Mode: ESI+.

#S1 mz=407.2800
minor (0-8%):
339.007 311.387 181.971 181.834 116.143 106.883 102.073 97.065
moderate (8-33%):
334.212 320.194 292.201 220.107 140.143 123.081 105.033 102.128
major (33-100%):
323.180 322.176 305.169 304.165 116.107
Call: Small ions: 140.143 C9H18N+, 123.081 C8H11O+, 116.143 C7H18N+, 102.128 C6H16N+, 97.065 C6H9O+. RT = 5.8 min

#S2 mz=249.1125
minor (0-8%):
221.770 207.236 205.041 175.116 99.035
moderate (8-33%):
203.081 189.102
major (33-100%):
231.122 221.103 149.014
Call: Composition C14H17O4+; not identified further. A better scan would help confirm this. Much of the strong signal is not assigned to this ion. RT = 6.0 min

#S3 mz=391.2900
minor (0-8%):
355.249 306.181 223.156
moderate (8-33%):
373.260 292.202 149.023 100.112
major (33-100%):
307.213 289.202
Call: Small ions: 100.112 C6H14N+. Candidate ion formulas, none certain: C18H39N4O5+ (73% of fragment height). RT = 6.1 min

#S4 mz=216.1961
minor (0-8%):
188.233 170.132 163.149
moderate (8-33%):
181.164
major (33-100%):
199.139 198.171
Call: Ion formula probably C12H26NO2+. Much of the strong signal is not assigned to this ion. RT = 6.1 min

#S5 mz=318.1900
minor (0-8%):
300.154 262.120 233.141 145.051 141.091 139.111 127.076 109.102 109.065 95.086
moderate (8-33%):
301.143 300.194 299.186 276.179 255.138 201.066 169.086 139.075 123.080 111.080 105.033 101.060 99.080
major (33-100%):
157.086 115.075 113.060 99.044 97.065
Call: Neutral losses: C2H2O to 276.179. Small ions: 127.076 C7H11O2+, 109.102 C8H13+, 101.060 C5H9O2+, 95.086 C7H11+. Candidate ion formulas, none certain: C15H28NO6+ (72% of fragment height). RT = 6.2 min

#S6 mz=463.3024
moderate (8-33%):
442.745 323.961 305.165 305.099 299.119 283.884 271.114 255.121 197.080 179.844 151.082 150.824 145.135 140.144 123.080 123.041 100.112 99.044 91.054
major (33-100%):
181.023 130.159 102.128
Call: Small ions: 140.144 C9H18N+, 130.159 C8H20N+, 102.128 C6H16N+, 100.112 C6H14N+, 91.054 C7H7+. Possible markers: 91.054 (benzyl or tropylium). RT = 6.3 min

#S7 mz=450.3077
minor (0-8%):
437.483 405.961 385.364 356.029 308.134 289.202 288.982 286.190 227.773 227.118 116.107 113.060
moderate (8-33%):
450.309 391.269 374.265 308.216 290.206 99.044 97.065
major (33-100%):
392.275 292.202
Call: Small ions: 116.107 C6H14NO+, 97.065 C6H9O+. RT = 6.4 min

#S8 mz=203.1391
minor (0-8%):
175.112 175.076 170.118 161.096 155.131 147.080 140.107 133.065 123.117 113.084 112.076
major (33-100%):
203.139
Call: Ion formula probably C9H19N2O3+. A better scan would help confirm this. RT = 6.5 min

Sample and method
Species: Homo sapiens
Acquired on: LTQ Orbitrap Velos
Material: primary human airway epithelial cells
Treatment: icMERS-CoV infection
Extract: MPLEx chloroform/methanol, lipid phase
Time: 36 h
Method: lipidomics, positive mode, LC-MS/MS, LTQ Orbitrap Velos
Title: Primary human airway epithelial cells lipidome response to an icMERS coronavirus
